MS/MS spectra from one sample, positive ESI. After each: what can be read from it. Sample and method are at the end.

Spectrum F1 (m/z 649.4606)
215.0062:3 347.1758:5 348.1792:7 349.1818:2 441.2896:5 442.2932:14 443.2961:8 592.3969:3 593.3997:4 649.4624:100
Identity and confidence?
Ion formula probably C42H64O3P+. What was isolated is the M+2 isotope of that ion. It comes off at 65.8 min.

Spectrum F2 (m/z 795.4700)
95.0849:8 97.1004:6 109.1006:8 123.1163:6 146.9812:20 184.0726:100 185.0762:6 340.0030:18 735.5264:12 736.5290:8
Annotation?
Fragments with one fitting formula: 123.1163 C9H15+, 109.1006 C8H13+, 97.1004 C7H13+, 95.0849 C7H11+. It comes off at 66.9 min.

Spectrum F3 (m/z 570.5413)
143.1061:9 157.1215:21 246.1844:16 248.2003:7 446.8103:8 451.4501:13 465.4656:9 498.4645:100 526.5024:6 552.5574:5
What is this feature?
Ion formula probably C35H72NO4+. It comes off at 66.4 min.

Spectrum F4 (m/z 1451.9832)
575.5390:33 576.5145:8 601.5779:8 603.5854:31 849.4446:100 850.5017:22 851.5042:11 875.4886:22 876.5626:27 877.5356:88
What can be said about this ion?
Ion formula probably C79H146NaO17P2+. A better scan would help confirm this. Some main peaks are unassigned, so the spectrum may be mixed. It comes off at 66.6 min.

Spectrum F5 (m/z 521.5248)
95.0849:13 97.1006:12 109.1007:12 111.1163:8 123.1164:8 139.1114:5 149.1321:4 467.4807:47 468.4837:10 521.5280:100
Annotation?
Reads as inorganic or metal-containing ion. A better scan would help confirm this. It comes off at 66.7 min.

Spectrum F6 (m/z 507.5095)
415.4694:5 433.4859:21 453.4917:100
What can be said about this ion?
Ion formula probably C34H67O2+. A better scan would help confirm this. Some main peaks are unassigned, so the spectrum may be mixed. It comes off at 65.9 min.

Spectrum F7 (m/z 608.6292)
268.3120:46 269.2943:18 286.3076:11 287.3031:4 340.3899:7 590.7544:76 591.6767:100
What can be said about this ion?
The ion is C40H82NO2+. A better scan would help confirm this. Some main peaks are unassigned, so the spectrum may be mixed. It comes off at 65.6 min.

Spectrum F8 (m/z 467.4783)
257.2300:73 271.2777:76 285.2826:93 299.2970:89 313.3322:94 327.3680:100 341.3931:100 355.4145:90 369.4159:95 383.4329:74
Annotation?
Ion formula probably C31H63O2+. A better scan would help confirm this. Some main peaks are unassigned, so the spectrum may be mixed. It comes off at 66.8 min.

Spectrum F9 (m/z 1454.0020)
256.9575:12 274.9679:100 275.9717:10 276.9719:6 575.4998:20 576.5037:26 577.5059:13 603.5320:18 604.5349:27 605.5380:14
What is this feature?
Ion formula probably C81H147O17P2+. Another ion of the same compound would help confirm this. Some main peaks are unassigned, so the spectrum may be mixed. It comes off at 66.4 min.

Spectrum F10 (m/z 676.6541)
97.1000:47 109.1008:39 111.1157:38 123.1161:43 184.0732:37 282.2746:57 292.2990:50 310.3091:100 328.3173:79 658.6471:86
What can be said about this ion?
Precursor loses H2O to 658.6471. Fragments with one fitting formula: 123.1161 C9H15+, 109.1008 C8H13+. It comes off at 65.7 min.

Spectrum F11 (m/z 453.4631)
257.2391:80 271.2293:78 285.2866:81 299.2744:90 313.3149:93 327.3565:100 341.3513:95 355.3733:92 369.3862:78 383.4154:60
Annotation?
Ion formula probably C30H61O2+. Some main peaks are unassigned, so the spectrum may be mixed. It comes off at 65.9 min.

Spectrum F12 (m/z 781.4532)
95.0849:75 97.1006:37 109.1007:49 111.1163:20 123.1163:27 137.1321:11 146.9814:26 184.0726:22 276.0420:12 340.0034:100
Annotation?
Fragments with one fitting formula: 137.1321 C10H17+, 123.1163 C9H15+, 111.1163 C8H15+, 109.1007 C8H13+, 97.1006 C7H13+, 95.0849 C7H11+. It comes off at 65.9 min.

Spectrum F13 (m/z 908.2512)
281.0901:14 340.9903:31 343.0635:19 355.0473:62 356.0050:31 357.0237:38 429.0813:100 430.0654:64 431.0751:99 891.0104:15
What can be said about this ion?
Reads as siloxane background ion. A better scan would help confirm this. It comes off at 66.5 min.

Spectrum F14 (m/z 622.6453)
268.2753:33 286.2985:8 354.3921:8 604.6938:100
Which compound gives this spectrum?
The ion is C41H84NO2+. A better scan would help confirm this. Some main peaks are unassigned, so the spectrum may be mixed. It comes off at 66.4 min.

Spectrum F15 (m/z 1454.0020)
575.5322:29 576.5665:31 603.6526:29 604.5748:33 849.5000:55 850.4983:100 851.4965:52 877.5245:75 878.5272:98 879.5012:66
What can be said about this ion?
Ion formula probably C81H147O17P2+. Another ion of the same compound would help confirm this. Some main peaks are unassigned, so the spectrum may be mixed. It comes off at 66.5 min.

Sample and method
Source: Homo sapiens
Acquired on: LTQ Orbitrap Velos
Treatment: MERS-CoV delta4b mutant infection
Method: lipidomics, positive mode
Time: 24 hours
Material: Calu-3 2B4 cells
Project: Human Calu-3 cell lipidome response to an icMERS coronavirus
